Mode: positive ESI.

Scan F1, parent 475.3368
MZ=84.081|INT=75 C5H10N+
MZ=128.070|INT=24 C6H10NO2+
MZ=130.086|INT=73 C6H12NO2+
MZ=139.112|INT=40 C9H15O+
MZ=147.113|INT=51 C6H15N2O2+
MZ=173.117|INT=36 C9H17O3+
MZ=189.124|INT=29 C8H17N2O3+
MZ=211.133|INT=28 C12H19O3+
MZ=271.201|INT=59 C14H27N2O3+
MZ=293.211|INT=100
MZ=294.214|INT=19
MZ=311.221|INT=77 C18H31O4+
MZ=343.223|INT=28 C17H31N2O5+
MZ=475.338|INT=20 C24H47N2O7+ (precursor)
Assignment: Tentative composition C24H47N2O7+. RT = 3.0 min

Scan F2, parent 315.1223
MZ=105.034|INT=8 C7H5O+
MZ=107.049|INT=41 C7H7O+
MZ=108.052|INT=7
MZ=123.044|INT=19 C7H7O2+
MZ=133.065|INT=85 C9H9O+
MZ=145.065|INT=8 C10H9O+
MZ=149.060|INT=100 C9H9O2+
MZ=150.063|INT=9
MZ=165.055|INT=8 C9H9O3+
MZ=250.094|INT=8
MZ=278.089|INT=20
MZ=279.101|INT=16 C18H15O3+ (2 H2O lost)
MZ=296.099|INT=21
MZ=297.110|INT=17 C18H17O4+ (H2O lost)
Assignment: Tentatively 5-Hydroxyenterolactone, O=C1OCC(Cc2cccc(O)c2)C1Cc1cc(O)cc(O)c1 or a related isomer (C18H18O5, [M+H]+). Class: Furanoid lignans. RT = 3.0 min.
Candidates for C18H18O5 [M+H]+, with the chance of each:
  4-Hydroxyenterolactone, O=C1OCC(Cc2cccc(O)c2)C1Cc1ccc(O)c(O)c1, p=0.07
  4'-Hydroxyenterolactone, O=C1OCC(Cc2ccc(O)c(O)c2)C1Cc1cccc(O)c1, p=0.05
  5-Hydroxyenterolactone, O=C1OCC(Cc2cccc(O)c2)C1Cc1cc(O)cc(O)c1, p=0.04
  6'-Hydroxyenterolactone, O=C1OCC(Cc2cc(O)ccc2O)C1Cc1cccc(O)c1, p=0.03
  other, p=0.81

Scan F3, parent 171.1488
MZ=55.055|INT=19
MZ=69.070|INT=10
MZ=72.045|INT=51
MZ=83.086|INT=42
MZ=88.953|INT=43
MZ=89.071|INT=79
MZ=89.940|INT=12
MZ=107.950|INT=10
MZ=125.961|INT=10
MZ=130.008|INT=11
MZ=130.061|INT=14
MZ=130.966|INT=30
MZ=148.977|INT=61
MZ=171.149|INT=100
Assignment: Composition C9H19N2O+; not identified further. RT = 3.1 min

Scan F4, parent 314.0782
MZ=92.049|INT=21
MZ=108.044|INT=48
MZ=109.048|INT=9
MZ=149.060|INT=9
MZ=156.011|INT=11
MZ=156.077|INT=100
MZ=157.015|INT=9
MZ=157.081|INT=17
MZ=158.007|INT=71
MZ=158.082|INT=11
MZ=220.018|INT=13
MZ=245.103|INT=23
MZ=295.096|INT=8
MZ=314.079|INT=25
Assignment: Fragments with one fitting formula: 158.082 C7H12NO3+, 92.049 C6H6N+. Formula: undetermined. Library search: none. RT = 3.1 min

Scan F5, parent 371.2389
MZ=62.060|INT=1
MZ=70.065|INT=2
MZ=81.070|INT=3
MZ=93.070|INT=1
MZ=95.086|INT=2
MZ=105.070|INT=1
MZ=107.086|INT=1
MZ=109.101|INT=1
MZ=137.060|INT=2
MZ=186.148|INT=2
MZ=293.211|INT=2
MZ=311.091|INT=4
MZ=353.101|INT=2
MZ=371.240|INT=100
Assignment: Fragments with one fitting formula: 109.101 C8H13+, 107.086 C8H11+, 105.070 C8H9+, 95.086 C7H11+, 93.070 C7H9+, 81.070 C6H9+, 70.065 C4H8N+, 62.060 C2H8NO+. Formula: undetermined. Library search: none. RT = 3.1 min

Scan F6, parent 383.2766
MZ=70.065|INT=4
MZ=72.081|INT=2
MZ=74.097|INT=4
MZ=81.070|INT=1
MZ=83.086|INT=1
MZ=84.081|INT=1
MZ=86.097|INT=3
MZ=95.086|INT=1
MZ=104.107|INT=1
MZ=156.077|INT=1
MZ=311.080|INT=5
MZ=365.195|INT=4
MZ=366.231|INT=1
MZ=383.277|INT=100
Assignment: Fragments with one fitting formula: 104.107 C5H14NO+, 95.086 C7H11+, 86.097 C5H12N+, 84.081 C5H10N+, 83.086 C6H11+, 81.070 C6H9+, 74.097 C4H12N+, 72.081 C4H10N+, 70.065 C4H8N+. Formula: undetermined. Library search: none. RT = 3.1 min

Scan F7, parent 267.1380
MZ=81.070|INT=3
MZ=95.085|INT=3
MZ=107.049|INT=100 C7H7O+
MZ=108.052|INT=6
MZ=121.065|INT=11 C8H9O+
MZ=133.065|INT=35 C9H9O+
MZ=135.080|INT=5 C9H11O+
MZ=136.062|INT=4
MZ=147.080|INT=21 C10H11O+
MZ=159.080|INT=17 C11H11O+
MZ=161.096|INT=3
MZ=173.096|INT=7 C12H13O+ (C6H6O lost)
MZ=267.138|INT=21 C18H19O2+ (precursor)
Assignment: Ion C18H19O2+, likely [M+H]+ of C18H18O2; structure open. RT = 3.1 min.
Candidates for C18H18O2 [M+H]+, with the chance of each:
  4b,5,6,10b,11,12-hexahydrochrysene-2,8-diol, Oc1ccc2c(c1)CCC1c3ccc(O)cc3CCC21, p=0.08
  Oc1ccc2c(c1)CCC1(C2)Cc2ccc(O)cc2C1, p=0.05
  Oc1ccc2c(c1)CC1(CC2)Cc2ccc(O)cc2C1, p=0.04
  other, p=0.83

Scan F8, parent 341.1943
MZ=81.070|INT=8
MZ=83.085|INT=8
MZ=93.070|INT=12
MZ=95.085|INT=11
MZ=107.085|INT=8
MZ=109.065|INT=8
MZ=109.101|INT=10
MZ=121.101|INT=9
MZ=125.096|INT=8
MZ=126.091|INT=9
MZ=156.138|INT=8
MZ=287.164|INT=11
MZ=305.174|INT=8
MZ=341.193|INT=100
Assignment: Mass differences fit 2 H2O to 305.174, 3 H2O to 287.164. Fragments with one fitting formula: 109.101 C8H13+, 107.085 C8H11+, 95.085 C7H11+, 93.070 C7H9+, 83.085 C6H11+, 81.070 C6H9+. Formula: undetermined. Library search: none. RT = 3.2 min

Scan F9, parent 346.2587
MZ=60.045|INT=100 C2H6NO+
MZ=99.080|INT=7 C6H11O+
MZ=139.112|INT=7 C9H15O+
MZ=142.123|INT=9 C8H16NO+
MZ=155.107|INT=6 C9H15O2+
MZ=160.133|INT=8 C8H18NO2+
MZ=173.117|INT=14 C9H17O3+
MZ=196.133|INT=7
MZ=211.133|INT=8
MZ=232.154|INT=7 C11H22NO4+
MZ=275.200|INT=6 C18H27O2+ (H9NO3 lost)
MZ=291.195|INT=5
MZ=293.210|INT=6 C18H29O3+ (2 H2O + NH3 lost)
MZ=346.259|INT=17 C18H36NO5+ (precursor)
Assignment: Tentative composition C18H36NO5+. A better scan would help confirm this. RT = 3.2 min

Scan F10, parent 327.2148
MZ=67.055|INT=26 C5H7+
MZ=81.070|INT=41 C6H9+
MZ=93.070|INT=28 C7H9+
MZ=95.085|INT=25 C7H11+
MZ=105.070|INT=22 C8H9+
MZ=107.085|INT=26 C8H11+
MZ=109.065|INT=25 C7H9O+
MZ=119.085|INT=22 C9H11+
MZ=123.080|INT=39 C8H11O+
MZ=149.096|INT=34 C10H13O+
MZ=273.184|INT=43 C18H25O2+ (3 H2O lost)
MZ=291.195|INT=100 C18H27O3+ (2 H2O lost)
MZ=292.198|INT=21
MZ=327.214|INT=25 C18H31O5+ (precursor)
Assignment: Ion C18H31O5+, likely [M+H]+ of C18H30O5; structure open. RT = 3.2 min

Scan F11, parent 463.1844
MZ=72.081|INT=2 C4H10N+
MZ=84.081|INT=5 C5H10N+
MZ=86.060|INT=3 C4H8NO+
MZ=86.096|INT=9 C5H12N+
MZ=95.085|INT=3 C7H11+
MZ=104.070|INT=19 C4H10NO2+
MZ=118.086|INT=11 C5H12NO2+
MZ=133.032|INT=2
MZ=136.061|INT=2
MZ=150.058|INT=6
MZ=152.038|INT=2
MZ=152.056|INT=6
MZ=156.077|INT=3
MZ=463.183|INT=100 C24H28N2NaO6+ (precursor)
Assignment: Tentatively Diferuloyl putrescine, COc1cc(C=CC(=O)NCCCCNC(=O)C=Cc2ccc(O)c(OC)c2)ccc1O (C24H28N2O6, [M+Na]+). A better scan would help confirm this. RT = 3.2 min.
Candidates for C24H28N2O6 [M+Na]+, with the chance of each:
  Diferuloyl putrescine, COc1cc(C=CC(=O)NCCCCNC(=O)C=Cc2ccc(O)c(OC)c2)ccc1O, p=0.56
  COc1ccc(C=CC(=O)NCCCCNC(=O)C=Cc2ccc(OC)c(O)c2)cc1O, p=0.04
  other, p=0.40

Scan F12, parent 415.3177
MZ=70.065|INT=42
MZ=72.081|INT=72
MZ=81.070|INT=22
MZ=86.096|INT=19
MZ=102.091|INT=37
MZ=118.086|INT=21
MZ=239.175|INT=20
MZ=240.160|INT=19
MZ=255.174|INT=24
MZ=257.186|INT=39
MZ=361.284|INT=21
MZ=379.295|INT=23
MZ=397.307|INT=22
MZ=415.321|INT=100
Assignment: Mass differences fit H2O to 397.307. Tentative formulas, best first: C22H43N2O5+ 0.74. Top candidate: [M+H]+ of C22H42N2O5. If C22H43N2O5+: main product ions: 397.307 C22H41N2O4+, 379.295 C22H39N2O3+, 361.284 C22H37N2O2+, 257.186 C13H25N2O3+, 240.160 C13H22NO3+, 239.175 C13H23N2O2+, 118.086 C5H12NO2+, 102.091 C5H12NO+, 86.096 C5H12N+, 81.070 C6H9+, 72.081 C4H10N+, 70.065 C4H8N+. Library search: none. RT = 3.2 min

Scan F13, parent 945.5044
MZ=85.028|INT=32 C4H5O2+
MZ=91.039|INT=19 C3H7O3+
MZ=95.085|INT=26 C7H11+
MZ=97.028|INT=34 C5H5O2+
MZ=109.101|INT=27 C8H13+
MZ=141.018|INT=100 C6H5O4+
MZ=145.049|INT=21 C6H9O4+
MZ=149.132|INT=28 C11H17+
MZ=163.060|INT=24 C6H11O5+
MZ=189.163|INT=22 C14H21+
MZ=201.163|INT=21 C15H21+
MZ=421.346|INT=65 C30H45O+
MZ=422.350|INT=19
MZ=439.357|INT=51 C30H47O2+
Assignment: Ion C47H77O19+, likely [M+H]+ of C47H76O19; structure open. RT = 3.2 min.
Candidates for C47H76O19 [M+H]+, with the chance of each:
  Kudzusaponin SA2, CC1(C)CC2C3=CCC4C5(C)CCC(OC6OC(C(=O)O)C(O)C(O)C6OC6OC(CO)C(O)C(O)C6O)C(C)(CO)C5CCC4(C)C3(C)CCC2(C)C(OC2OCC(O)C(O)C2O)C1O, p=0.15
  other, p=0.85

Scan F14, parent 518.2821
MZ=70.065|INT=4
MZ=84.081|INT=2
MZ=86.097|INT=18 C5H12N+
MZ=104.107|INT=100 C5H14NO+
MZ=105.110|INT=5
MZ=140.068|INT=7 C5H11NNaO2+
MZ=146.982|INT=17 C2H5NaO4P+
MZ=335.219|INT=25 C18H32NaO4+
MZ=336.222|INT=2
MZ=459.210|INT=5 C20H37NaO8P+ (C3H9N lost)
MZ=518.286|INT=7 C23H46NNaO8P+ (precursor)
Assignment: Ion C23H46NNaO8P+, likely [M+Na]+ of C23H46NO8P; structure open. RT = 3.2 min

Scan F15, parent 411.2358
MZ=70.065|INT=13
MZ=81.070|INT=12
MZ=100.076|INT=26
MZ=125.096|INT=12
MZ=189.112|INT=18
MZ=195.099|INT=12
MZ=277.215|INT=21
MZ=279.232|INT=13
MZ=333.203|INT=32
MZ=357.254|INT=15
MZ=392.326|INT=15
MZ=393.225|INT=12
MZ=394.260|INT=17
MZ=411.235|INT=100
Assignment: Mass differences fit H2O to 393.225. Fragments with one fitting formula: 81.070 C6H9+, 70.065 C4H8N+. Formula: undetermined. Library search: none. RT = 3.2 min

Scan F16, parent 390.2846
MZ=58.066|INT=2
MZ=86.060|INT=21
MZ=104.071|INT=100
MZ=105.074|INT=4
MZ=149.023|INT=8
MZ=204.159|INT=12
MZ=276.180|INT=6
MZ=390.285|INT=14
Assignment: Tentative formulas, best first: C20H40NO6+ 0.83. If C20H40NO6+: assigned ions: 276.180 C13H26NO5+, 204.159 C10H22NO3+, 149.023 C8H5O3+, 104.071 C4H10NO2+, 86.060 C4H8NO+. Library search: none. RT = 3.2 min

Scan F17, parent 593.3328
MZ=164.070|INT=2
MZ=271.144|INT=3
MZ=285.159|INT=5 C17H21N2O2+
MZ=343.165|INT=43 C19H23N2O4+
MZ=344.172|INT=100 C19H24N2O4+•
MZ=345.176|INT=18
MZ=468.249|INT=9 C26H34N3O5+
MZ=469.255|INT=7
MZ=593.333|INT=18 C33H45N4O6+ (precursor)
Assignment: Ion C33H45N4O6+, likely [M+H]+ of C33H44N4O6; structure open. Class: Tetrapyrroles and derivatives. RT = 3.2 min.
Candidates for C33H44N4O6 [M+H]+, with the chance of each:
  CCC1=C(C)C(Cc2[nH]c(C=C3N=C(CC4NC(=O)C(C)C4CC)C(C)=C3CCC(=O)O)c(CCC(=O)O)c2C)NC1=O (in silico), p=0.16
  other, p=0.84

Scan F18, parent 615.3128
MZ=70.065|INT=18 C4H8N+
MZ=86.097|INT=15 C5H12N+
MZ=148.073|INT=19 C7H11NNaO+
MZ=190.084|INT=22 C9H13NNaO2+
MZ=202.084|INT=100 C10H13NNaO2+
MZ=313.151|INT=21
MZ=315.167|INT=15
MZ=325.152|INT=21
MZ=365.147|INT=28
MZ=366.154|INT=43
MZ=367.158|INT=17
MZ=490.231|INT=20
MZ=491.236|INT=15 C32H31N2O3+
MZ=615.316|INT=52 C33H44N4NaO6+ (precursor)
Assignment: Tentatively Urobilinogen, CCC1=C(C)C(Cc2[nH]c(Cc3[nH]c(CC4NC(=O)C(C)=C4CC)c(C)c3CCC(=O)O)c(CCC(=O)O)c2C)NC1=O (C33H44N4O6, [M+Na]+). Class: Tetrapyrroles and derivatives. RT = 3.2 min.
Candidates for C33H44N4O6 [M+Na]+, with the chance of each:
  Urobilinogen, CCC1=C(C)C(Cc2[nH]c(Cc3[nH]c(CC4NC(=O)C(C)=C4CC)c(C)c3CCC(=O)O)c(CCC(=O)O)c2C)NC1=O, p=0.62
  CCC1=C(C)C(Cc2[nH]c(Cc3[nH]c(CC4NC(=O)C(CC)=C4C)c(C)c3CCC(=O)O)c(CCC(=O)O)c2C)NC1=O, p=0.04
  other, p=0.34

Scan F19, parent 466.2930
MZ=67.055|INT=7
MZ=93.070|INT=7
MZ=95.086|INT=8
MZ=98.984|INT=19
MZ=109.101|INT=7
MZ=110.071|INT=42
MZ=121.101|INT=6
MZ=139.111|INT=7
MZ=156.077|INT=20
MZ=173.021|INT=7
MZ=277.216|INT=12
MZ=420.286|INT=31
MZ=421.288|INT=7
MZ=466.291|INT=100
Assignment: Mass differences fit CH2O2 to 420.286. Fragments with one fitting formula: 109.101 C8H13+, 95.086 C7H11+, 93.070 C7H9+, 67.055 C5H7+. Tentative formulas, best first: C24H40N3O6+ 0.15. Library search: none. RT = 3.3 min

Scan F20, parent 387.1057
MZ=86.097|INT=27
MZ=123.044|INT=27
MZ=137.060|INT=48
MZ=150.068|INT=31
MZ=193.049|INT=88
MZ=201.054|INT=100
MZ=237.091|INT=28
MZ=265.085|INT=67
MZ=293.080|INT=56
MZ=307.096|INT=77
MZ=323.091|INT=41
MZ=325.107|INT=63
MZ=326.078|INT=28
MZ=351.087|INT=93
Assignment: Mass differences fit CH2O2 + H2O to 323.091. Fragments with one fitting formula: 86.097 C5H12N+. Formula: undetermined. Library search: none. RT = 3.3 min

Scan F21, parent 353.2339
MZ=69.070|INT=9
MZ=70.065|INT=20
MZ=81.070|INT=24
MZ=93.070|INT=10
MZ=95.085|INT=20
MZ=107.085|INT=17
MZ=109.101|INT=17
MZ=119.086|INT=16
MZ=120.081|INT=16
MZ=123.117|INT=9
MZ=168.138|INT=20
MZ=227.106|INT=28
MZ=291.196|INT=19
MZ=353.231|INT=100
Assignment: Tentative formulas, best first: C21H29N4O+ 0.63. Top candidate: [M+H]+ of C21H28N4O. If C21H29N4O+: main product ions: 168.138 C10H18NO+, 123.117 C9H15+, 120.081 C8H10N+, 119.086 C9H11+, 109.101 C8H13+, 107.085 C8H11+, 95.085 C7H11+, 93.070 C7H9+, 81.070 C6H9+, 70.065 C4H8N+, 69.070 C5H9+. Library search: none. RT = 3.3 min

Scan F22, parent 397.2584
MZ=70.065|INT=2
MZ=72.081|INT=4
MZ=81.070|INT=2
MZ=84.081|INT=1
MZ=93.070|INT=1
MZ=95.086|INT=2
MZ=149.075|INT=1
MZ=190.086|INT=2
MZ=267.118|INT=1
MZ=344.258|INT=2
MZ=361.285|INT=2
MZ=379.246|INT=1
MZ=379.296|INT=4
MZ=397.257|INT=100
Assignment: Fragments with one fitting formula: 95.086 C7H11+, 93.070 C7H9+, 84.081 C5H10N+, 81.070 C6H9+, 72.081 C4H10N+, 70.065 C4H8N+. Formula: undetermined. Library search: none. RT = 3.3 min

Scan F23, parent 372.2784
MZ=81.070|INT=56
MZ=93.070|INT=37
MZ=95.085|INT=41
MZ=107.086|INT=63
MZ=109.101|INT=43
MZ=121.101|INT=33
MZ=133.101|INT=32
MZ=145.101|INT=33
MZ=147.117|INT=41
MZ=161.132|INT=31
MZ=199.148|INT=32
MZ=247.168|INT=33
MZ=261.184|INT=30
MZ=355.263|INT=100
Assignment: Fragments with one fitting formula: 161.132 C12H17+, 147.117 C11H15+, 145.101 C11H13+, 133.101 C10H13+, 109.101 C8H13+, 107.086 C8H11+, 95.085 C7H11+, 93.070 C7H9+, 81.070 C6H9+. Formula: undetermined. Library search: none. RT = 3.3 min

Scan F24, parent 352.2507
MZ=81.070|INT=4 C6H9+
MZ=93.070|INT=3 C7H9+
MZ=95.049|INT=1 C6H7O+
MZ=95.085|INT=3 C7H11+
MZ=107.085|INT=3 C8H11+
MZ=109.101|INT=3 C8H13+
MZ=121.101|INT=2
MZ=145.101|INT=4 C11H13+
MZ=290.211|INT=7 C18H28NO2+ (C2H6O2 lost)
MZ=308.221|INT=9 C18H30NO3+ (C2H4O lost)
MZ=333.204|INT=1
MZ=334.239|INT=5 C20H32NO3+ (H2O lost)
MZ=335.233|INT=3
MZ=352.249|INT=100 C20H34NO4+ (precursor)
Assignment: Tentative composition C20H34NO4+. RT = 3.3 min

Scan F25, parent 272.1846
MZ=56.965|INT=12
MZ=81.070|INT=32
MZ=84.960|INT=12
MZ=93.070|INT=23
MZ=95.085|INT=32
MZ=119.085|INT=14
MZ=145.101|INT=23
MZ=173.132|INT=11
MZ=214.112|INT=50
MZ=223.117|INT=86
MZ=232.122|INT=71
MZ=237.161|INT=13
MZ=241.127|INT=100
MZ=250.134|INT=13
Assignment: Ion C14H26NO4+, likely [M+NH4]+ of C14H22O4; structure open. Some main peaks are unassigned, so the spectrum may be mixed. RT = 3.3 min

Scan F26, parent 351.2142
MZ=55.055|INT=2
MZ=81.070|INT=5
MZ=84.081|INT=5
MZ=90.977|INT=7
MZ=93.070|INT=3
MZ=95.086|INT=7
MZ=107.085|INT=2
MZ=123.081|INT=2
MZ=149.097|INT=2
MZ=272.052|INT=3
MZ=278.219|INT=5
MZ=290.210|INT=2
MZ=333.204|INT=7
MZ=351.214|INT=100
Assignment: Mass differences fit H2O to 333.204. Fragments with one fitting formula: 149.097 C10H13O+, 123.081 C8H11O+, 107.085 C8H11+, 95.086 C7H11+, 93.070 C7H9+, 84.081 C5H10N+, 81.070 C6H9+, 55.055 C4H7+. Formula: undetermined. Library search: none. RT = 3.4 min

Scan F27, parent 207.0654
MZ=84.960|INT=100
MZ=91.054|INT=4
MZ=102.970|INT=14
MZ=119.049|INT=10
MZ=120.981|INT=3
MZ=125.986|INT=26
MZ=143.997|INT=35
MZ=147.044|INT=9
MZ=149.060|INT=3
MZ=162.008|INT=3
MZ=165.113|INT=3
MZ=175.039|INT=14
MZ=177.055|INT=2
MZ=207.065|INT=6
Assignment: Likely calcium adduct ion: CaC5H15N2O4+. RT = 3.4 min

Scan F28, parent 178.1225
MZ=58.066|INT=20 C3H8N+
MZ=59.073|INT=2
MZ=88.022|INT=1
MZ=89.039|INT=2 C7H5+ (C4H11NO lost)
MZ=91.054|INT=12 C7H7+ (C4H9NO lost)
MZ=117.033|INT=11
MZ=118.037|INT=1
MZ=119.049|INT=50 C8H7O+ (C3H9N lost)
MZ=120.052|INT=5
MZ=135.044|INT=1
MZ=145.028|INT=35
MZ=146.032|INT=4
MZ=149.060|INT=4
MZ=178.123|INT=100 C11H16NO+ (precursor)
Assignment: Ion C11H16NO+, likely [M]+ of C11H16NO; structure open. A better scan would help confirm this. RT = 3.4 min.
Candidates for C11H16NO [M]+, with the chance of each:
  (3-formylphenyl)methyl-trimethylazanium, C[N+](C)(C)Cc1cccc(C=O)c1, p=0.23
  trimethyl(phenacyl)azanium, C[N+](C)(C)CC(=O)c1ccccc1, p=0.13
  (2-formylphenyl)methyl-trimethylazanium, C[N+](C)(C)Cc1ccccc1C=O, p=0.08
  (4-formylphenyl)methyl-trimethylazanium, C[N+](C)(C)Cc1ccc(C=O)cc1, p=0.03
  other, p=0.53

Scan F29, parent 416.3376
MZ=60.081|INT=6 C3H10N+
MZ=71.086|INT=4 C5H11+
MZ=72.081|INT=2 C4H10N+
MZ=81.070|INT=2 C6H9+
MZ=83.086|INT=2 C6H11+
MZ=86.060|INT=4 C4H8NO+
MZ=87.044|INT=2 C4H7O2+
MZ=97.101|INT=3 C7H13+
MZ=99.080|INT=3 C6H11O+
MZ=102.091|INT=26 C5H12NO+
MZ=104.071|INT=5 C4H10NO2+
MZ=104.107|INT=5 C5H14NO+
MZ=125.096|INT=2 C8H13O+
MZ=416.337|INT=100 C23H46NO5+ (precursor)
Assignment: Tentative composition C23H46NO5+. RT = 3.4 min

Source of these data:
Organism: Mus musculus
Mass spectrometer: Q Exactive
Method: C18 UHPLC, Q Exactive, positive mode
Material: feces
Strain: C57BL/6N
Dataset: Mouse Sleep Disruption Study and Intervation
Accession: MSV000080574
